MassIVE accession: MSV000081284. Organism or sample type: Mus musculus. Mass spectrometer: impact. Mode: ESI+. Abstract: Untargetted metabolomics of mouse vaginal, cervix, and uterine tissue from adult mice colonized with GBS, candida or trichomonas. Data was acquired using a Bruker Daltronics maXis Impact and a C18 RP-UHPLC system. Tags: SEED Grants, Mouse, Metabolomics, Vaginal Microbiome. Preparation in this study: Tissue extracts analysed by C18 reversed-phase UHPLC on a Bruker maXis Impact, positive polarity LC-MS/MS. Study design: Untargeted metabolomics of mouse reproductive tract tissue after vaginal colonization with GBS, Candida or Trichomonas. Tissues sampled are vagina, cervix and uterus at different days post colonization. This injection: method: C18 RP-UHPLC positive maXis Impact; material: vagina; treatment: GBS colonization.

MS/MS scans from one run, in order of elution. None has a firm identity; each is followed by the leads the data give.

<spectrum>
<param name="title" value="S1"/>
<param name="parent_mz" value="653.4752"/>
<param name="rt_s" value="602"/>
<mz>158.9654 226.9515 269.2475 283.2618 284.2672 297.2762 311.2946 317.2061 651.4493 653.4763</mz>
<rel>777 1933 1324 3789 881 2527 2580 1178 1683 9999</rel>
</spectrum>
Best ion formula, uncertain: C39H66NaO6+. Another ion of the same compound would help confirm this.

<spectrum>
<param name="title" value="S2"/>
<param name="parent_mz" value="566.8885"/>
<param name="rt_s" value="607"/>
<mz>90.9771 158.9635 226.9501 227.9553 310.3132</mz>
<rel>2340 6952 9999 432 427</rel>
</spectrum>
Reads as inorganic or metal-containing ion. Confidence 0.80.

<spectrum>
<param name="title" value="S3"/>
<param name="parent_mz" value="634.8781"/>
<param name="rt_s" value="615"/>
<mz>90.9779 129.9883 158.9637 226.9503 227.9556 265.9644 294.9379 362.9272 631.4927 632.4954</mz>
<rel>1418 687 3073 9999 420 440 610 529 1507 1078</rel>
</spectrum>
Reads as inorganic or metal-containing ion. Confidence 0.80.

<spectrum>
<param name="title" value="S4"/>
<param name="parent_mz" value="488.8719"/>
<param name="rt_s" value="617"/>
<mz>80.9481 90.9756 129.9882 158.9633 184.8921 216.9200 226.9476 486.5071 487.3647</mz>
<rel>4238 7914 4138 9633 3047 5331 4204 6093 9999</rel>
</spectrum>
Reads as inorganic or metal-containing ion. Confidence 0.80.

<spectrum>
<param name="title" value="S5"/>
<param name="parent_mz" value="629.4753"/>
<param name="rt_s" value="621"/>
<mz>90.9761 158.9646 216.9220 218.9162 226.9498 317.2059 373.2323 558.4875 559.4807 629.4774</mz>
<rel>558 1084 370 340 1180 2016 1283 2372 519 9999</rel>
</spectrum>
Best ion formula, uncertain: C37H66NaO6+. A better scan would help confirm this.

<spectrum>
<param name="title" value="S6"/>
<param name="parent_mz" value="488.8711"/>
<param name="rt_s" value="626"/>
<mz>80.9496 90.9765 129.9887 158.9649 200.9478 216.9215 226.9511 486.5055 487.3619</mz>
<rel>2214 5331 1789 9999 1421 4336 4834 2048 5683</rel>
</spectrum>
Reads as inorganic or metal-containing ion. Confidence 0.80.

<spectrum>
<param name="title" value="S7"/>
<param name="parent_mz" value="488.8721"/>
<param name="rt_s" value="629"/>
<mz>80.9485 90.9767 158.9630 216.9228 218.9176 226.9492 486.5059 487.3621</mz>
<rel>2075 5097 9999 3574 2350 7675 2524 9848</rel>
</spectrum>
Reads as inorganic or metal-containing ion. Confidence 0.80.

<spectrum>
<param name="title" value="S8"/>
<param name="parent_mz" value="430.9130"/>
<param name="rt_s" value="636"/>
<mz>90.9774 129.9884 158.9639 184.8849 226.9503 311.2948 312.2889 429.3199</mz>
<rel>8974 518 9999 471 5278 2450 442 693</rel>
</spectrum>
Likely salt cluster ion: C6H6O12Na7+. Confidence 0.84.

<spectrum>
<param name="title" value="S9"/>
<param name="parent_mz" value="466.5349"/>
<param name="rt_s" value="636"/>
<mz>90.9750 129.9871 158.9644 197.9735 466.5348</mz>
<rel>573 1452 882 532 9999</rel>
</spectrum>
Reads as inorganic or metal-containing ion. Confidence 0.80.

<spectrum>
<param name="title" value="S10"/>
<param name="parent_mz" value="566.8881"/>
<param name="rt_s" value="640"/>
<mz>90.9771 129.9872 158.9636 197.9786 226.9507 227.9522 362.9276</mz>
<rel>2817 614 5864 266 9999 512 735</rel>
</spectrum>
Reads as inorganic or metal-containing ion. Confidence 0.80.

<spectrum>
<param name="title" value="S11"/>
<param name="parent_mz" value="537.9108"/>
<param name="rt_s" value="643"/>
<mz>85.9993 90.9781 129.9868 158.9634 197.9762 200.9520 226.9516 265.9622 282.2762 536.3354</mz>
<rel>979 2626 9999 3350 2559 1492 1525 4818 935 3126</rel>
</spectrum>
Reads as inorganic or metal-containing ion. Confidence 0.80.

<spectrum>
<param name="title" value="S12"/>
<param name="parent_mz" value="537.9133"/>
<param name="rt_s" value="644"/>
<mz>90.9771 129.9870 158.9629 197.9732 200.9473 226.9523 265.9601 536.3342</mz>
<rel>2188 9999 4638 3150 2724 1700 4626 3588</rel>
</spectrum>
Reads as inorganic or metal-containing ion. Confidence 0.80.

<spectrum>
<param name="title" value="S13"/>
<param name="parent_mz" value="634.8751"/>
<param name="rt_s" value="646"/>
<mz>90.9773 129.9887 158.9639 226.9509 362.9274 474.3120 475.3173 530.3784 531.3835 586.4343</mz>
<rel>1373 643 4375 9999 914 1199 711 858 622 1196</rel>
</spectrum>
Reads as inorganic or metal-containing ion. Confidence 0.80.

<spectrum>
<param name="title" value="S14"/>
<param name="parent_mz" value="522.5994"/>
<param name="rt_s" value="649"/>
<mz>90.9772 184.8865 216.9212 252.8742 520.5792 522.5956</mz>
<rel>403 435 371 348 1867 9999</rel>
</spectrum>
Best ion formula, uncertain: C36H76N+.

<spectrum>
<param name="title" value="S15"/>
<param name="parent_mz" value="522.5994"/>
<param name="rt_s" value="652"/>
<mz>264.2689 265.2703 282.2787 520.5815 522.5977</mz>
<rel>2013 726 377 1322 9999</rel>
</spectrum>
Best ion formula, uncertain: C36H76N+.
